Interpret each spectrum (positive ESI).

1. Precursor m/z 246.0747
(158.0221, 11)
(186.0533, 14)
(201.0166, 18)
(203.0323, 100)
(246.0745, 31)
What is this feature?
Mass differences fit C2H7N to 201.0166, C2H4O2 to 186.0533. Formula: undetermined. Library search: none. Retention time: 1.6 min.

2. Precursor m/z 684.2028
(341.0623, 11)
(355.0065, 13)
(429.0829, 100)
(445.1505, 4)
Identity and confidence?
Reads as siloxane background ion. This scan alone may not settle the call. Retention time: 1.7 min.

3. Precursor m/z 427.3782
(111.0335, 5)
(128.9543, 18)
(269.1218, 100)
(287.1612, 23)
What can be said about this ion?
The ion is C26H51O4+. This scan alone may not settle the call. Much of the strong signal is not assigned to this ion. Retention time: 1.7 min.

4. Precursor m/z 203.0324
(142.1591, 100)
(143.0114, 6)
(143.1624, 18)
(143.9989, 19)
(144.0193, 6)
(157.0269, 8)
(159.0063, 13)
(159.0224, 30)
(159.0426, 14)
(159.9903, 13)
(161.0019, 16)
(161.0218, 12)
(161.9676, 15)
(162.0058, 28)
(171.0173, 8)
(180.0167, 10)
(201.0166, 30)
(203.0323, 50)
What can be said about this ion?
Mass differences fit C2H2O to 161.0218, CO2 to 159.0426. Formula: undetermined. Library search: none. Retention time: 1.8 min.

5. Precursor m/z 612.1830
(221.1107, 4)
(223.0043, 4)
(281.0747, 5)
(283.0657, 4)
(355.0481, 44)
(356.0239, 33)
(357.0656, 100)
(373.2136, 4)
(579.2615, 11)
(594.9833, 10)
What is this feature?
Reads as siloxane background ion. This scan alone may not settle the call. Retention time: 1.9 min.

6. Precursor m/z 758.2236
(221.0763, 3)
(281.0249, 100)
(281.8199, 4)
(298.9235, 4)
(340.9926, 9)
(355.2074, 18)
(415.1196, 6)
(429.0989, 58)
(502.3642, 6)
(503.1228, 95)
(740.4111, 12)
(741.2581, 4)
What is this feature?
Reads as siloxane background ion. This scan alone may not settle the call. Retention time: 2.1 min.

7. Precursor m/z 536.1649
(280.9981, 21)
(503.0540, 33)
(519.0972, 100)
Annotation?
Reads as siloxane background ion. This scan alone may not settle the call. Retention time: 2.2 min.

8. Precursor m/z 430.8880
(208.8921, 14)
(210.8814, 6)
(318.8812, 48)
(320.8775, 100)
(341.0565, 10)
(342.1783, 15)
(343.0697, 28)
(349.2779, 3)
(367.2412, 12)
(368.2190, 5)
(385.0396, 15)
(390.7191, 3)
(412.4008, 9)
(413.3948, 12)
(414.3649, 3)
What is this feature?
Reads as inorganic or metal-containing ion. This scan alone may not settle the call. Retention time: 2.3 min.

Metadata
Sample origin: Mus musculus
Acquired on: LTQ Orbitrap Velos Pro
Sample: material: lung; method: lipidomics LC-MS/MS positive mode, LTQ Orbitrap Velos Pro; time: 2 days
Project: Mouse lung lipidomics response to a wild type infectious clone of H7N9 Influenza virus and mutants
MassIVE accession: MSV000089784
